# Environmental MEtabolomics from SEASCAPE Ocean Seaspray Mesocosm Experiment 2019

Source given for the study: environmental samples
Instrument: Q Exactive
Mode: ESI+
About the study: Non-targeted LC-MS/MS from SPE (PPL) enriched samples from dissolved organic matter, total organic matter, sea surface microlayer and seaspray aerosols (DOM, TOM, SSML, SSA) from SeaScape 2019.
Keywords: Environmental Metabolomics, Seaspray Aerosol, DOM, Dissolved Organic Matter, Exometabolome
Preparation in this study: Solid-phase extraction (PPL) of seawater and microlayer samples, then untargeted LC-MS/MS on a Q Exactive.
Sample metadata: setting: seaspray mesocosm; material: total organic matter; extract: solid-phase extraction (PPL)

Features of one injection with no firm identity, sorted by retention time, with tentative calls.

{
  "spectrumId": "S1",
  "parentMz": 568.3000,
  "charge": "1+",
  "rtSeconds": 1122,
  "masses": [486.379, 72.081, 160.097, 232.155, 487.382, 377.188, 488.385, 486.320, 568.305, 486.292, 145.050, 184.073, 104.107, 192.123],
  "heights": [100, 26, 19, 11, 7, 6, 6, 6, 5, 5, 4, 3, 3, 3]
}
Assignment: Small ions: 160.097 C7H14NO3+, 72.081 C4H10N+.

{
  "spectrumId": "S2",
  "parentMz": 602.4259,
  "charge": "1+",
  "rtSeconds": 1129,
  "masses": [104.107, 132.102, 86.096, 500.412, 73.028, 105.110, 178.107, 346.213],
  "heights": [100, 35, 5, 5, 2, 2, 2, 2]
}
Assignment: Small ions: 132.102 C6H14NO2+, 104.107 C5H14NO+. Ranked ion formulas (unconfirmed): C32H60NO9+, score 0.74.

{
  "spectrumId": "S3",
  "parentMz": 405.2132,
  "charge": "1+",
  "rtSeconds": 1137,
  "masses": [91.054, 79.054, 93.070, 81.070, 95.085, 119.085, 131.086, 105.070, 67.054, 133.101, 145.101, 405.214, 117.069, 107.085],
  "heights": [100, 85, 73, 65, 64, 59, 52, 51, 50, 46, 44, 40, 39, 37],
  "ion": ["C7H7+", "C6H7+", "C7H9+", "C6H9+", "C7H11+", "C9H11+", "C10H11+", "C8H9+", "C5H7+", "C10H13+", "C11H13+", "C20H29N4O5+ (precursor)", "C9H9+", "C8H11+"]
}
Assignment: Ion formula probably C20H29N4O5+. This spectrum alone may not be enough to confirm it. (p = 0.58)

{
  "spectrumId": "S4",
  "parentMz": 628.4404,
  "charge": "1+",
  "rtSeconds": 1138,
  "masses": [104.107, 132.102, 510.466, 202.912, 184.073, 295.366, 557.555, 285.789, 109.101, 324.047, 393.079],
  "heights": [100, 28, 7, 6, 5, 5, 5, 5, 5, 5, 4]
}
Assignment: Small ions: 132.102 C6H14NO2+, 104.107 C5H14NO+. Ranked ion formulas (unconfirmed): C34H62NO9+, score 0.11.

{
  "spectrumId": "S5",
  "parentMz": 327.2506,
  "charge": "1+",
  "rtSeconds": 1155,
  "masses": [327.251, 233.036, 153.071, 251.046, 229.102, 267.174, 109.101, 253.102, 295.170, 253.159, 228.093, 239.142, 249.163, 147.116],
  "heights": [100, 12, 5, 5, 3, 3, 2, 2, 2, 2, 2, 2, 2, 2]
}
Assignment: Composition C17H36NaO4+; not identified further. Another ion of the same compound would help confirm this.

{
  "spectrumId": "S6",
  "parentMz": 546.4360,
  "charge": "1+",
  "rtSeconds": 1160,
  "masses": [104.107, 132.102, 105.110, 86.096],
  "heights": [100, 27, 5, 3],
  "ion": ["C5H14NO+", "C6H14NO2+", "", ""]
}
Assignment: [M+H]+ of C30H59NO7; probably CCCCCCCCCCCCCCCCCCCC(=O)OCC(O)COC(OCC[N+](C)(C)C)C(=O)[O-] or a near isomer. Class: Organonitrogen compounds. (p = 0.79).
Possible structures for C30H59NO7 [M+H]+ (probability): CCCCCCCCCCCCCCCCCCCC(=O)OCC(O)COC(OCC[N+](C)(C)C)C(=O)[O-]: 0.79 | none of these: 0.21

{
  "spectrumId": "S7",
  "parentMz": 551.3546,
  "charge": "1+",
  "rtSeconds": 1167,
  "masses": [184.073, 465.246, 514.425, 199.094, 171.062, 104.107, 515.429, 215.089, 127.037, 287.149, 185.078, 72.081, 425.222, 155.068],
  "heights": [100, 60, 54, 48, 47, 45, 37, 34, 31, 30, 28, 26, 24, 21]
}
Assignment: Small ions: 104.107 C5H14NO+, 72.081 C4H10N+.

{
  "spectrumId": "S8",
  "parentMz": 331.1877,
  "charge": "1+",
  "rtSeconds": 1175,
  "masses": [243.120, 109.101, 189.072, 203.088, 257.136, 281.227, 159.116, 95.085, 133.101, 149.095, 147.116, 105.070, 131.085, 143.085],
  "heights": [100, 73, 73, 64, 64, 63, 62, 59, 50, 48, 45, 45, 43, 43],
  "ion": ["", "C8H13+", "", "", "", "", "C12H15+ loss of C6H13NaO4", "C7H11+", "C10H13+ loss of C8H15NaO4", "C10H13O+ loss of C8H15NaO3", "C11H15+ loss of C7H13NaO4", "C8H9+", "C10H11+", "C11H11+ loss of C7H17NaO4"]
}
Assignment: Ion formula probably C18H28NaO4+. Another ion of the same compound would help confirm this. (p = 0.90)

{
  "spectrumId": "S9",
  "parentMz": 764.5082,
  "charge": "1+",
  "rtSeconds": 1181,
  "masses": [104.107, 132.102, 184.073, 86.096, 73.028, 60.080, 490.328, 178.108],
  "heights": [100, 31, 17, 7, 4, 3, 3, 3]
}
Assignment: Small ions: 132.102 C6H14NO2+, 104.107 C5H14NO+, 86.096 C5H12N+.

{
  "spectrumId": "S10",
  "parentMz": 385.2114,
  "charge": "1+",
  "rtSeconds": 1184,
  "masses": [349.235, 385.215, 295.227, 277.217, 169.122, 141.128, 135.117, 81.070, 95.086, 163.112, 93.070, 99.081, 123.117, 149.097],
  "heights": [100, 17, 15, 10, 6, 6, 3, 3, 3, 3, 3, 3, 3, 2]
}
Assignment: Precursor loses HCl to 349.235. Small ions: 169.122 C10H17O2+.

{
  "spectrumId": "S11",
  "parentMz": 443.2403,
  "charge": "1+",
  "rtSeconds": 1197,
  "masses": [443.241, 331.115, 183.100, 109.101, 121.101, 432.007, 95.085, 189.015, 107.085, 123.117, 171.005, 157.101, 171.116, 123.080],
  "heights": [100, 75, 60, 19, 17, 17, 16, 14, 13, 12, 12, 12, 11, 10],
  "ion": ["C24H36NaO6+ (precursor)", "C16H20NaO6+ loss of C8H16", "C8H16NaO3+", "C8H13+", "C9H13+", "", "C7H11+", "C8H6NaO4+", "C8H11+", "C9H15+", "", "C12H13+", "C13H15+", "C8H11O+"]
}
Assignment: Ion formula probably C24H36NaO6+. (p = 0.61)

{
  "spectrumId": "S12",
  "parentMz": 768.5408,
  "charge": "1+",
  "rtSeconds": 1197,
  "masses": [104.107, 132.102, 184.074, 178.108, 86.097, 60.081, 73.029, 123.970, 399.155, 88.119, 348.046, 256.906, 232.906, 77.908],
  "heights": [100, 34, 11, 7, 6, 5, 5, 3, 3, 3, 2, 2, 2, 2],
  "ion": ["C5H14NO+", "C6H14NO2+", "", "C7H16NO4+", "C5H12N+", "C3H10N+", "C3H5O2+", "", "", "", "", "", "", ""]
}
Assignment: Ion C46H74NO8+, likely [M+H]+ of C46H73NO8; structure open. (p = 0.83)

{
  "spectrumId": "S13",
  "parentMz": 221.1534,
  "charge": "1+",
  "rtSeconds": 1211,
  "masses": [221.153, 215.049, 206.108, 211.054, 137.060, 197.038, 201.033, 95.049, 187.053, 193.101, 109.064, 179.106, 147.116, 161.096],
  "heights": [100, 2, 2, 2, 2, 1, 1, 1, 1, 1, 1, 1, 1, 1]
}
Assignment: Ion formula probably C14H21O2+. Possibly formed in the source.

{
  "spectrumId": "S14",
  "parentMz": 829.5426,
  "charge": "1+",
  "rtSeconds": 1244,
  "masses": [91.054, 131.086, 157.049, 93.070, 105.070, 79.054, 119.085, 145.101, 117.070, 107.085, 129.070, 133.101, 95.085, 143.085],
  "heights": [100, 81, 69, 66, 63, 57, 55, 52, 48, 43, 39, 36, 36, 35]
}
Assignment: Small ions: 157.049 C7H9O4+, 145.101 C11H13+, 143.085 C11H11+, 133.101 C10H13+, 131.086 C10H11+, 129.070 C10H9+, 119.085 C9H11+, 117.070 C9H9+, 107.085 C8H11+, 105.070 C8H9+, 95.085 C7H11+, 93.070 C7H9+, 91.054 C7H7+, 79.054 C6H7+.

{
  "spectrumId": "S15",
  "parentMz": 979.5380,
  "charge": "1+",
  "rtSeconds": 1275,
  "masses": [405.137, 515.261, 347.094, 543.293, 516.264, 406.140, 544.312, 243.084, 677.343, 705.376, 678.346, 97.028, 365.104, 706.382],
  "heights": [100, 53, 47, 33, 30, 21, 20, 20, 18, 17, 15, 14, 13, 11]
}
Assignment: Small ions: 97.028 C5H5O2+.

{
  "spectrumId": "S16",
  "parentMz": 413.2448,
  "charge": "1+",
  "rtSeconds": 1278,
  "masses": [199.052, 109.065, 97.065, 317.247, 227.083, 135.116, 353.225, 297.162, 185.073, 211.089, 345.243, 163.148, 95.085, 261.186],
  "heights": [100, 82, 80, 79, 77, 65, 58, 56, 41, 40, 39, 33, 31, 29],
  "ion": ["", "C7H9O+", "C6H9O+", "", "", "C10H15+", "", "", "", "", "", "C12H19+", "C7H11+", "C17H25O2+ loss of C10H9Na"]
}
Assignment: Ion formula probably C27H34NaO2+. Another ion of the same compound would help confirm this. (p = 0.76)

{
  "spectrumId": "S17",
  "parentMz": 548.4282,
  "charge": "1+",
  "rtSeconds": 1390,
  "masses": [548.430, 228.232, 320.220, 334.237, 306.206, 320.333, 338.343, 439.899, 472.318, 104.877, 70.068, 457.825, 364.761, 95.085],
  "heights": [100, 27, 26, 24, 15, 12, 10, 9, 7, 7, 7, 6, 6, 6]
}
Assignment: Composition C31H59NNaO5+; not identified further. Another ion of the same compound would help confirm this.

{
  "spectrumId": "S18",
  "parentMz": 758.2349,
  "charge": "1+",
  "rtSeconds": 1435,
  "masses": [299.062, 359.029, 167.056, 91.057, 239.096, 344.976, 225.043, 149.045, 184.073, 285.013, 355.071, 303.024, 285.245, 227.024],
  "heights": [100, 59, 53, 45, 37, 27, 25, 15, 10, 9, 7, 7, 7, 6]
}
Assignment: Reads as siloxane background ion. (p = 0.95)
